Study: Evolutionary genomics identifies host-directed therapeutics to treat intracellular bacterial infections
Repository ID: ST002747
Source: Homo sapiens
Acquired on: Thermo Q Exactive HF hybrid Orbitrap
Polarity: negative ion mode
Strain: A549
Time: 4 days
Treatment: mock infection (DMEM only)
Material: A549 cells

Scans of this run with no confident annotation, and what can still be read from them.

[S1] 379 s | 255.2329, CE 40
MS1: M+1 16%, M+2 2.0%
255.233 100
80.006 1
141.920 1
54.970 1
Tentative composition C16H31O2-. This scan alone may not settle the call.

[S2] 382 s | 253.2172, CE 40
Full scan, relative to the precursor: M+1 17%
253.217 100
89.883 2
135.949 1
Tentative composition C16H29O2-. This scan alone may not settle the call.

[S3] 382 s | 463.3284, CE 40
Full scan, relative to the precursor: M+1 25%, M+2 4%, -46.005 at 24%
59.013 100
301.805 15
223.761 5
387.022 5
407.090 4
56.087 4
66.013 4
Tentative composition C24H47O8-.

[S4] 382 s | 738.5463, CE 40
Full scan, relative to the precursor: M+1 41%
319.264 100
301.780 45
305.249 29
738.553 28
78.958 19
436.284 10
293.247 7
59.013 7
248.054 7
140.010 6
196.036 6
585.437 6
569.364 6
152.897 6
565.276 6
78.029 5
Ion C42H77NO7P-, likely [M-H]- of C42H78NO7P; structure open. Likely class: Glycerophospholipids. This scan alone may not settle the call.
Peaks:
- 78.958 O3P-
- 305.249 C20H33O2-
- 319.264 C21H35O2-
- 436.284 C21H43NO6P-

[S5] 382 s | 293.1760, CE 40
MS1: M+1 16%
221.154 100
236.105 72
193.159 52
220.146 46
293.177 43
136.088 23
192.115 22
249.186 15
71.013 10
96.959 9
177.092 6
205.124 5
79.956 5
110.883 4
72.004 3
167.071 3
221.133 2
Neutral losses: CO2 to 249.186.

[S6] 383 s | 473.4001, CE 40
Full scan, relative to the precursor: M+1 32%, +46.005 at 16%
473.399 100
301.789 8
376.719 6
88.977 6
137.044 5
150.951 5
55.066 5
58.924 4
Tentative composition C31H53O3-. This scan alone may not settle the call.

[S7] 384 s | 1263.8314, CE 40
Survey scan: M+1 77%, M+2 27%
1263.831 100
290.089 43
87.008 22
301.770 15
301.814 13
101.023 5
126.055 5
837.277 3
Ion formula C65H119N2O21-; adduct and structure open. This scan alone may not settle the call.

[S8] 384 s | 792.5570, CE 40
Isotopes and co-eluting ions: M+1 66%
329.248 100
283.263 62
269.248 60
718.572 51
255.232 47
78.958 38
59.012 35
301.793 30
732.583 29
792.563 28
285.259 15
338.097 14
Ion C45H79NO8P-, likely [M-H]- of C45H80NO8P; structure open. Likely class: Glycerophospholipids.
Peaks:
- 255.232 C16H31O2-
- 269.248 C17H33O2-
- 283.263 C18H35O2-
- 285.259 C21H33-
- 329.248 C22H33O2-
- 792.563 C45H79NO8P- (precursor)
